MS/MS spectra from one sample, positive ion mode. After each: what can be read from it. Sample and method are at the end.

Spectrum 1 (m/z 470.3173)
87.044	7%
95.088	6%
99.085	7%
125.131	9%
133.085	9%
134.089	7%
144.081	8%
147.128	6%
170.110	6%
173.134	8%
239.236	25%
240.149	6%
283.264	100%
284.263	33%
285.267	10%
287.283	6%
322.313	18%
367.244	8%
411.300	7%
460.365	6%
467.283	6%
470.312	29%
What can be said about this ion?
By mass alone: 144.081 C10H10N+, 125.131 C9H17+, 87.044 C4H7O2+. Elutes at 7.4 min.

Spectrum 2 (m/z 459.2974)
81.071	5%
89.060	9% <C4H9O2+>
123.123	3%
133.087	20%
139.115	3%
157.087	3%
175.097	9% <C8H15O4+>
177.114	10%
239.223	4%
242.872	4%
270.973	3%
283.263	66% <C18H35O2+>
284.269	8%
285.194	4%
310.316	3%
313.034	3%
402.413	3%
416.031	3%
441.259	3%
456.785	3%
457.355	23%
459.298	100% <C24H43O8+ (precursor)>
Which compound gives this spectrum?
Ion formula probably C24H43O8+. A better scan would help confirm this. Estimated probability 0.76. Elutes at 7.4 min.

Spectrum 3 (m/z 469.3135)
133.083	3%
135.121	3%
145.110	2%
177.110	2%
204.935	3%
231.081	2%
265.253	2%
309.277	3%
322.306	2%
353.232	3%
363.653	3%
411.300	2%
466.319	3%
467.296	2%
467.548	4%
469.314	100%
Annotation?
Ion formula probably C26H45O7+. A better scan would help confirm this. Elutes at 7.5 min.

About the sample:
Organism or sample type: Homo sapiens
Instrument: maXis
Study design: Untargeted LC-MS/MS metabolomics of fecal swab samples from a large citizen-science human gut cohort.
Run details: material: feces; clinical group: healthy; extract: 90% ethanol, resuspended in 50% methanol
Project: AmericanGut3K dataset
Repository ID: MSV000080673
